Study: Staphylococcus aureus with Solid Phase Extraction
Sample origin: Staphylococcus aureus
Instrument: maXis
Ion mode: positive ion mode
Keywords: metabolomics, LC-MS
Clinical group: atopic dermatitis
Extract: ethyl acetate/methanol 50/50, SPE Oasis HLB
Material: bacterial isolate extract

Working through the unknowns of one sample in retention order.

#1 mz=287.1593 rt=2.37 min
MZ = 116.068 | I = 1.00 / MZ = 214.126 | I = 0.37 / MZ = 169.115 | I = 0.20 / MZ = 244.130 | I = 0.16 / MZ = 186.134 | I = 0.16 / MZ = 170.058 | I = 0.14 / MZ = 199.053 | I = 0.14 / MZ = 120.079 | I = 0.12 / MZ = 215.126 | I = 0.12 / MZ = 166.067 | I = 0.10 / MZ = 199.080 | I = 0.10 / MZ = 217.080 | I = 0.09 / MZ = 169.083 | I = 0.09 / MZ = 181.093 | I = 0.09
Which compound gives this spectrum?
Tentative composition C13H23N2O5+. A better scan would help confirm this.

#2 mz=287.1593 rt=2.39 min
MZ = 116.069 | I = 1.00 | id = C5H10NO2+ / MZ = 214.129 | I = 0.27 / MZ = 186.127 | I = 0.07 / MZ = 117.071 | I = 0.06 / MZ = 197.101 | I = 0.05 / MZ = 121.082 | I = 0.04 / MZ = 112.086 | I = 0.04 / MZ = 169.103 | I = 0.04
Identity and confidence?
C13H23N2O5+; most likely C13H22N2O5 as [M+H]+. No structure assigned. A better scan would help confirm this.

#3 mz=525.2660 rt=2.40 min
MZ = 244.133 | I = 1.00 | id = C15H18NO2+ / MZ = 245.130 | I = 0.32 / MZ = 265.051 | I = 0.20 / MZ = 149.016 | I = 0.16 / MZ = 392.189 | I = 0.16 | id = C18H26N5O5+ / MZ = 242.181 | I = 0.15 / MZ = 147.080 | I = 0.14 | id = C10H11O+ / MZ = 177.076 | I = 0.14 / MZ = 385.256 | I = 0.14 / MZ = 169.063 | I = 0.13 / MZ = 429.222 | I = 0.13 / MZ = 183.146 | I = 0.13 / MZ = 425.210 | I = 0.13 | id = C18H29N6O6+ / MZ = 403.178 | I = 0.12 | id = C16H27N4O8+
Identity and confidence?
C23H37N6O8+; most likely C23H36N6O8 as [M+H]+. No structure assigned. A better scan would help confirm this.

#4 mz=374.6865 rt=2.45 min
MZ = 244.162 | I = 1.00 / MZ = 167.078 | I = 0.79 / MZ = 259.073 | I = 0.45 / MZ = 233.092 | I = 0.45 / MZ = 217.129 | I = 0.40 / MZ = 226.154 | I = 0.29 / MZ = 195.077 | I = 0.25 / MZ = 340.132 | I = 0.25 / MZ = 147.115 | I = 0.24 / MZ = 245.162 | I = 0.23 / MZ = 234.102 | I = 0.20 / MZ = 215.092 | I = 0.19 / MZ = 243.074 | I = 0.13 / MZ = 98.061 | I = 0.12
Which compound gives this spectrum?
Low-mass fragments fit 98.061 C5H8NO+. No confident formula. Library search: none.

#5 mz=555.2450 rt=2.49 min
MZ = 245.109 | I = 1.00 / MZ = 246.113 | I = 0.34 / MZ = 311.135 | I = 0.15 / MZ = 244.127 | I = 0.11 | id = C10H18N3O4+ / MZ = 344.922 | I = 0.08 / MZ = 312.226 | I = 0.08 / MZ = 320.921 | I = 0.08 / MZ = 345.074 | I = 0.08 | id = C16H13N2O7+ / MZ = 168.121 | I = 0.07 / MZ = 209.051 | I = 0.07 | id = C4H9N4O6+ / MZ = 310.220 | I = 0.07 / MZ = 110.074 | I = 0.06 / MZ = 448.208 | I = 0.06 / MZ = 450.243 | I = 0.06
Which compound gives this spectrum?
C28H35N4O8+; most likely C28H34N4O8 as [M+H]+. No structure assigned. A better scan would help confirm this.
Candidates for C28H34N4O8 [M+H]+, with the chance of each: NC(Cc1ccccc1)C(=O)NC(Cc1ccc(O)cc1)C(=O)N1CCCC1C(=O)NC(CCC(=O)O)C(=O)O (in silico): 0.19; something else: 0.81

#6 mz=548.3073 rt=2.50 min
MZ = 286.174 | I = 1.00 / MZ = 376.184 | I = 0.36 / MZ = 183.149 | I = 0.29 | id = C10H19N2O+ / MZ = 261.119 | I = 0.23 | id = C9H17N4O5+ / MZ = 233.129 | I = 0.21 | id = C13H17N2O2+ / MZ = 287.175 | I = 0.20 / MZ = 548.311 | I = 0.19 | id = C27H42N5O7+ precursor / MZ = 136.076 | I = 0.17 | id = C8H10NO+ / MZ = 211.143 | I = 0.14 | id = C11H19N2O2+ / MZ = 546.285 | I = 0.13 / MZ = 279.129 | I = 0.09 | id = C9H19N4O6+ / MZ = 184.156 | I = 0.08 | id = C8H18N5+ / MZ = 473.272 | I = 0.08 | id = C25H37N4O5+ (loss of C2H5NO2) / MZ = 189.119 | I = 0.07
Identity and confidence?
C27H42N5O7+; most likely C27H41N5O7 as [M+H]+. No structure assigned. Class: Polypeptides. A better scan would help confirm this.

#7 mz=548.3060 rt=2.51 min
MZ = 286.173 | I = 1.00 / MZ = 376.186 | I = 0.52 / MZ = 233.129 | I = 0.45 | id = C13H17N2O2+ / MZ = 261.123 | I = 0.27 | id = C14H17N2O3+ / MZ = 546.293 | I = 0.23 / MZ = 548.313 | I = 0.19 / MZ = 234.127 | I = 0.18 | id = C17H16N+ / MZ = 183.144 | I = 0.16 / MZ = 287.176 | I = 0.14 / MZ = 377.191 | I = 0.12 / MZ = 136.075 | I = 0.09 | id = C8H10NO+ / MZ = 235.144 | I = 0.09 | id = C13H19N2O2+ / MZ = 262.126 | I = 0.08 / MZ = 431.243 | I = 0.07
What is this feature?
C27H42N5O7+; most likely C27H41N5O7 as [M+H]+. No structure assigned. A better scan would help confirm this.
Candidates for C27H41N5O7 [M+H]+, with the chance of each: CC(C)CC(NC(=O)C1CCCN1C(=O)C(NC(=O)C(N)Cc1ccc(O)cc1)C(C)C)C(=O)NCC(=O)O (in silico): 0.06; CCC(C)C(NC(=O)C1CCCN1C(=O)C(NC(=O)C(N)Cc1ccc(O)cc1)C(C)C)C(=O)NCC(=O)O (in silico): 0.04; something else: 0.90

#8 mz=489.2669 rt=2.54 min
MZ = 489.270 | I = 1.00 | id = C25H37N4O6+ precursor / MZ = 261.118 | I = 0.35 | id = C9H17N4O5+ / MZ = 211.140 | I = 0.29 | id = C6H19N4O4+ / MZ = 233.126 | I = 0.26 / MZ = 279.129 | I = 0.22 | id = C9H19N4O6+ / MZ = 262.121 | I = 0.17 | id = C18H16NO+ / MZ = 264.141 | I = 0.16 | id = C11H22NO6+ / MZ = 279.162 | I = 0.15 | id = C17H19N4+ / MZ = 116.070 | I = 0.14 | id = C5H10NO2+ / MZ = 263.142 | I = 0.14 | id = C19H19O+ / MZ = 210.022 | I = 0.12 / MZ = 406.142 | I = 0.11 / MZ = 120.078 | I = 0.11 / MZ = 226.091 | I = 0.11
Best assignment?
Tentatively CC(C)CC(N)C(=O)N1CCCC1C(=O)NC(Cc1ccc(O)cc1)C(=O)N1CCCC1C(=O)O or a related isomer (C25H36N4O6, [M+H]+). A better scan would help confirm this.
Candidates for C25H36N4O6 [M+H]+, with the chance of each: CC(C)CC(N)C(=O)N1CCCC1C(=O)NC(Cc1ccc(O)cc1)C(=O)N1CCCC1C(=O)O: 0.30; CCC(C)C(N)C(=O)N1CCCC1C(=O)NC(Cc1ccc(O)cc1)C(=O)N1CCCC1C(=O)O (in silico): 0.05; something else: 0.65

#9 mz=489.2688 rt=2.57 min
MZ = 489.270 | I = 1.00 | id = C25H37N4O6+ precursor / MZ = 263.141 | I = 0.45 / MZ = 233.129 | I = 0.38 | id = C13H17N2O2+ / MZ = 279.130 | I = 0.24 | id = C9H19N4O6+ / MZ = 211.142 | I = 0.21 / MZ = 277.140 | I = 0.18 / MZ = 279.161 | I = 0.16 / MZ = 238.077 | I = 0.15 / MZ = 231.117 | I = 0.14 | id = C18H15+ / MZ = 261.132 | I = 0.14 / MZ = 166.081 | I = 0.13 | id = C4H12N3O4+ / MZ = 280.176 | I = 0.12 | id = C12H26NO6+ / MZ = 227.113 | I = 0.11 | id = C9H15N4O3+ / MZ = 230.155 | I = 0.11 | id = C15H20NO+
Annotation?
Tentatively CC(C)CC(N)C(=O)N1CCCC1C(=O)NC(Cc1ccc(O)cc1)C(=O)N1CCCC1C(=O)O or a related isomer (C25H36N4O6, [M+H]+). Class: Polypeptides. A better scan would help confirm this.
Candidates for C25H36N4O6 [M+H]+, with the chance of each: CC(C)CC(N)C(=O)N1CCCC1C(=O)NC(Cc1ccc(O)cc1)C(=O)N1CCCC1C(=O)O: 0.30; CCC(C)C(N)C(=O)N1CCCC1C(=O)NC(Cc1ccc(O)cc1)C(=O)N1CCCC1C(=O)O (in silico): 0.05; something else: 0.65

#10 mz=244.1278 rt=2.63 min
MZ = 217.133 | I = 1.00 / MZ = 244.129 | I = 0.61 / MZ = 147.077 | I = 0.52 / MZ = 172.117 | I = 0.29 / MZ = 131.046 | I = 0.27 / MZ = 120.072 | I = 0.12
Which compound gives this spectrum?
Tentative composition C10H18N3O4+. Possibly formed in the source.

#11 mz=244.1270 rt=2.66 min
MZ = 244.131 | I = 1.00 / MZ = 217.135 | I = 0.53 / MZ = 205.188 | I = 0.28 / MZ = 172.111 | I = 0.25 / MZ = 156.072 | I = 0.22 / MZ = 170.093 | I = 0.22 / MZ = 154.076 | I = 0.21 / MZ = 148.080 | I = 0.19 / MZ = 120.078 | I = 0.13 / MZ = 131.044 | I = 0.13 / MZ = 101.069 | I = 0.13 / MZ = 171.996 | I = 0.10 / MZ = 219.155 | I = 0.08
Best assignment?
Tentative composition C10H18N3O4+. Possibly formed in the source.

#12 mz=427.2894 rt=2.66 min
MZ = 215.137 | I = 1.00 | id = C10H19N2O3+ / MZ = 216.139 | I = 0.14 / MZ = 427.287 | I = 0.11 / MZ = 213.153 | I = 0.07 / MZ = 185.162 | I = 0.06 / MZ = 167.078 | I = 0.05
Identity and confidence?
C21H39N4O5+; most likely C21H38N4O5 as [M+H]+. No structure assigned.
Candidates for C21H38N4O5 [M+H]+, with the chance of each: CC(C)CC(NC(=O)C(N)C(C)C)C(=O)N1CCCC1C(=O)NC(C(=O)O)C(C)C: 0.07; CCC(C)C(NC(=O)C(N)C(C)C)C(=O)N1CCCC1C(=O)NC(C(=O)O)C(C)C (in silico): 0.03; CC(C)CC(N)C(=O)NC(C(=O)N1CCCC1C(=O)NC(C(=O)O)C(C)C)C(C)C (in silico): 0.03; something else: 0.87

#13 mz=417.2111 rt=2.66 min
MZ = 417.209 | I = 1.00 | id = C21H29N4O5+ precursor / MZ = 302.150 | I = 0.61 | id = C16H20N3O3+ / MZ = 245.133 | I = 0.58 | id = C19H17+ / MZ = 155.080 | I = 0.47 | id = C7H11N2O2+ / MZ = 229.155 | I = 0.41 | id = C11H21N2O3+ / MZ = 217.135 | I = 0.40 | id = C13H17N2O+ / MZ = 127.085 | I = 0.29 | id = C6H11N2O+ / MZ = 115.091 | I = 0.14 / MZ = 104.051 | I = 0.14 | id = C7H6N+ / MZ = 303.153 | I = 0.14 / MZ = 353.215 | I = 0.14 / MZ = 86.092 | I = 0.13 / MZ = 169.128 | I = 0.13 / MZ = 415.264 | I = 0.13
Best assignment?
Tentative composition C21H29N4O5+.
Candidates for C21H28N4O5 [M+H]+, with the chance of each: NC(Cc1ccccc1)C(=O)N1CCCC1C(=O)NCC(=O)N1CCCC1C(=O)O: 0.38; something else: 0.62

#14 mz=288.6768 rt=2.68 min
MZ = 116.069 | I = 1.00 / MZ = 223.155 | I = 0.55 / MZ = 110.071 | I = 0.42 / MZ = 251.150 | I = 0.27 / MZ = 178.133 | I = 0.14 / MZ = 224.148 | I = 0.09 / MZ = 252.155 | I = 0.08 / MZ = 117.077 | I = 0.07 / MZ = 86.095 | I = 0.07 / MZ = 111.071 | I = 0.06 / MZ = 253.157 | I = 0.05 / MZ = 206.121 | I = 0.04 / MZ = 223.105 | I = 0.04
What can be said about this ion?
Low-mass fragments fit 86.095 C5H12N+. No confident formula. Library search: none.

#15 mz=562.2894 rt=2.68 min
MZ = 229.153 | I = 1.00 | id = C11H21N2O3+ / MZ = 562.286 | I = 0.33 | id = C24H44N5O8S+ precursor / MZ = 230.155 | I = 0.12 / MZ = 175.104 | I = 0.11 / MZ = 185.092 | I = 0.11 | id = C8H13N2O3+ / MZ = 360.192 | I = 0.09 / MZ = 316.130 | I = 0.09 / MZ = 203.099 | I = 0.05 / MZ = 104.049 | I = 0.04 | id = C7H6N+
Which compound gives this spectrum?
C24H44N5O8S+; most likely C24H43N5O8S as [M+H]+. No structure assigned.
